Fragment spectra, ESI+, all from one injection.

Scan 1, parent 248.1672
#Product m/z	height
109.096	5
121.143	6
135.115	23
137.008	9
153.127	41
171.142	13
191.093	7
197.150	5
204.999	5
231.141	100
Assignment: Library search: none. Tentative formulas, best first: C12H26NO2S+ 0.69. Top candidate: [M+H]+ of C12H25NO2S. Assuming C12H26NO2S+: fragment formulas: 231.141 C12H23O2S+, 197.150 C12H21O2+, 153.127 C10H17O+, 135.115 C10H15+. Losses from the precursor: NH3 to 231.141. RT 341 s.

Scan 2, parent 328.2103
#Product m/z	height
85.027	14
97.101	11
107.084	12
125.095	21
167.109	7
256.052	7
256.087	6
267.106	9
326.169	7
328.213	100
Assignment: Tentative composition C17H30NO5+. RT 280 s.

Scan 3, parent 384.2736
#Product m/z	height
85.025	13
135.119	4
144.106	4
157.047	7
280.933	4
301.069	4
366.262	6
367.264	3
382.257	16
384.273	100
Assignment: Tentative composition C21H38NO5+. RT 343 s.

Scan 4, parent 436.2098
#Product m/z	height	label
130.049	38	C5H8NO3+
159.083	53	C8H15OS+
162.022	26	C5H8NO3S+
179.044	21	C8H7N2O3+
287.141	38	C13H23N2O3S+
290.139	49
305.153	35
307.169	37
434.198	46
436.210	100	C18H34N3O7S+ (precursor)
Assignment: Tentative composition C18H34N3O7S+. A better scan would help confirm this. RT 283 s.
Possible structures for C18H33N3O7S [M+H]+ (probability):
CCC(O)CCCCCSCC(NC(=O)CCC(N)C(=O)O)C(=O)NCC(=O)O (in silico) (5%)
NC(CCC(=O)NC(CSCCCCCCCCO)C(=O)NCC(=O)O)C(=O)O (in silico) (4%)
Glutamyl-S-(C8H17O)-cysteinylglycine, CCCCCCCC(O)SCC(NC(=O)CCC(N)C(=O)O)C(=O)NCC(=O)O (3%)
other (88%)

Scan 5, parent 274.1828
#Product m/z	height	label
95.048	16	C6H7O+
95.084	53	C7H11+
119.086	22	C9H11+
137.132	100	C10H17+
161.132	80	C12H17+
179.144	86
197.154	25
257.157	89	C14H25O2S+ (loss of NH3)
258.160	17
274.181	82	C14H28NO2S+ (precursor)
Assignment: Tentative composition C14H28NO2S+. RT 372 s.

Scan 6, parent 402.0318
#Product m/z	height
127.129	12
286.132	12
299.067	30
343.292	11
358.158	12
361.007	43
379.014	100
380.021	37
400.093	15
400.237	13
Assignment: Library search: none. Formula: undetermined. RT 300 s.

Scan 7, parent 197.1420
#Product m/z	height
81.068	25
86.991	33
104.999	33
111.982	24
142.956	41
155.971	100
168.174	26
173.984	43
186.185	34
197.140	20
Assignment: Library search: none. Formula: undetermined. RT 276 s.

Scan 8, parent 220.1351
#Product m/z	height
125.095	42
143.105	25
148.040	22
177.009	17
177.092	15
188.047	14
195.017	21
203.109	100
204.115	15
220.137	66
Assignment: Tentative composition C10H22NO2S+. This spectrum alone may not be enough to confirm it. RT 282 s.

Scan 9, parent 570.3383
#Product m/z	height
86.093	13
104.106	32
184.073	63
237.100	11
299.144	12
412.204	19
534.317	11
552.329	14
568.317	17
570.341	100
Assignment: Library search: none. Formula: undetermined. Losses from the precursor: H2O to 552.329, 2 H2O to 534.317. Small ions: 104.106 C5H14NO+. RT 322 s.

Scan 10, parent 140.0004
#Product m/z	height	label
79.023	10
86.075	20
97.991	8
98.974	100	H3O4S+ (loss of C2H3N)
100.950	5
101.947	7
110.041	14
116.984	28
127.966	16
134.015	10
Assignment: Composition C2H6NO4S+; not identified further. A better scan would help confirm this. RT 276 s.

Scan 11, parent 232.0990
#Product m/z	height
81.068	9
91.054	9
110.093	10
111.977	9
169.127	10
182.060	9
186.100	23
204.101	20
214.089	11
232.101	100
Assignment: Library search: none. Formula: undetermined. Losses from the precursor: H2O to 214.089. RT 302 s.

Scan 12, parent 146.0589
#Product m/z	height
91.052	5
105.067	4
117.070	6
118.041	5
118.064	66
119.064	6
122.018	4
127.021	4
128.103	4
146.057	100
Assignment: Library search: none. Tentative formulas, best first: C9H8NO+ 0.87. Assuming C9H8NO+: fragments: 118.064 C8H8N+, 91.052 C7H7+. Losses from the precursor: CO to 118.064. RT 265 s.

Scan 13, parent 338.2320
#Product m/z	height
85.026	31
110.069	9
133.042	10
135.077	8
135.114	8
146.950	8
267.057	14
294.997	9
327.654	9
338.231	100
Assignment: Tentative composition C19H32NO4+. RT 367 s.

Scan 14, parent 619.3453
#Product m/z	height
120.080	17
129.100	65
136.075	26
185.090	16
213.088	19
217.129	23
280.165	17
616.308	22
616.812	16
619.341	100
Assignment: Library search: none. Formula: undetermined. Small ions: 120.080 C8H10N+. RT 280 s.

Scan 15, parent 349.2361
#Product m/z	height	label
121.064	6	C8H9O+
123.082	5
147.080	3	C10H11O+
159.116	3	C12H15+
269.190	5	C19H25O+ (loss of C2H8O3)
295.204	7	C21H27O+ (loss of 3 H2O)
296.203	3
313.217	6	C21H29O2+ (loss of 2 H2O)
347.218	11
349.236	100	C21H33O4+ (precursor)
Assignment: Composition C21H33O4+; not identified further. Class: Steroids and steroid derivatives. RT 331 s.

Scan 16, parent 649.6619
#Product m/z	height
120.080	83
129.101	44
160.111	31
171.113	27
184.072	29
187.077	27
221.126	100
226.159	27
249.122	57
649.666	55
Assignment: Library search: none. Formula: undetermined. Small ions: 160.111 C11H14N+. RT 314 s.

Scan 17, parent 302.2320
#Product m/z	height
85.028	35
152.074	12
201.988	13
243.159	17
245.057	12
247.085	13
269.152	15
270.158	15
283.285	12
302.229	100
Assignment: Tentative composition C16H32NO4+. A better scan would help confirm this. RT 346 s.

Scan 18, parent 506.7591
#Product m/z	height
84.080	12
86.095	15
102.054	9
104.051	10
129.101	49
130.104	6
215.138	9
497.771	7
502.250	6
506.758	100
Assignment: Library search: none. Formula: undetermined. Small ions: 102.054 C4H8NO2+, 86.095 C5H12N+, 84.080 C5H10N+. RT 268 s.

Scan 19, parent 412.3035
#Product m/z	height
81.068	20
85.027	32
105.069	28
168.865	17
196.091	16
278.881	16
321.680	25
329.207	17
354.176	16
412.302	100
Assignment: Tentative composition C23H42NO5+. Some main peaks are unassigned, so the spectrum may be mixed. RT 375 s.

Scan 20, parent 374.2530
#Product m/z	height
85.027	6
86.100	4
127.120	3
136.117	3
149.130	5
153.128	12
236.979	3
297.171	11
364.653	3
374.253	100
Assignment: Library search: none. Formula: undetermined. RT 303 s.

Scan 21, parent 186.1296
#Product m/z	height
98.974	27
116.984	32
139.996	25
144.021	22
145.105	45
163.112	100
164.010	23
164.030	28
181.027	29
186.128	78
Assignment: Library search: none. Formula: undetermined. RT 345 s.

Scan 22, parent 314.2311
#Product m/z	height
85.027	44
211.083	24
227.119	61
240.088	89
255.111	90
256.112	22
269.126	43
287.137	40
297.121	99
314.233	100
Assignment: Tentative composition C17H32NO4+. A better scan would help confirm this. Some main peaks are unassigned, so the spectrum may be mixed. RT 357 s.

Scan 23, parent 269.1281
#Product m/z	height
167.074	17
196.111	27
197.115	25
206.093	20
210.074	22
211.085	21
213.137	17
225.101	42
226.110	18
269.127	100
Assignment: Tentative composition C16H17N2O2+. RT 378 s.

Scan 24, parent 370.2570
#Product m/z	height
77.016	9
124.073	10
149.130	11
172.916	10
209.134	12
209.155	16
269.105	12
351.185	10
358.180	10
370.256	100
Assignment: Tentative composition C20H36NO5+. A better scan would help confirm this. RT 368 s.

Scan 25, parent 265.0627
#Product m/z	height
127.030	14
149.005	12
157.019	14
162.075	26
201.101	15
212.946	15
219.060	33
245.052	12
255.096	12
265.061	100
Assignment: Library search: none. Formula: undetermined. RT 336 s.

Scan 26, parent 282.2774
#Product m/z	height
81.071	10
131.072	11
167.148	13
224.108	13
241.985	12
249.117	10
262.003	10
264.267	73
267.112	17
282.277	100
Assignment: Tentative composition C18H36NO+. RT 372 s.

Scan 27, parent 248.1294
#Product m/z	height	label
101.095	11	C6H13O+
122.026	95	C3H8NO2S+
127.110	40	C8H15O+
130.068	9	C6H12NS+
140.996	8
159.085	82
160.083	23
161.079	10
202.128	9
248.130	100	C11H22NO3S+ (precursor)
Assignment: Likely formula C11H21NO3S ([M+H]+, ion C11H22NO3S+). A better scan would help confirm this. RT 270 s.

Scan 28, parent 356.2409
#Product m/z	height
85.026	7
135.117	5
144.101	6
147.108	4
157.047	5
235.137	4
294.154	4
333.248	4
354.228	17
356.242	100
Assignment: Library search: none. Formula: undetermined. Small ions: 135.117 C10H15+. RT 331 s.

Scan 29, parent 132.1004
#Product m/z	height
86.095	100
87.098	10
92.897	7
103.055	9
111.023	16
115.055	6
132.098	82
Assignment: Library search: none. Tentative formulas, best first: C6H14NO2+ 0.30. Losses from the precursor: CH2O2 to 86.095. Small ions: 86.095 C5H12N+. RT 264 s.

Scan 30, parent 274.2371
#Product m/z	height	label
85.049	8
130.966	9
137.131	13	C10H17+
182.099	9
199.119	15
205.046	8
238.217	52	C15H28NO+ (loss of 2 H2O)
256.226	49	C15H30NO2+ (loss of H2O)
257.230	11
274.235	100	C15H32NO3+ (precursor)
Assignment: Tentative composition C15H32NO3+. RT 324 s.

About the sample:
Species: Mus musculus
Instrument: maXis
This injection: health: autism spectrum disorder model
Project: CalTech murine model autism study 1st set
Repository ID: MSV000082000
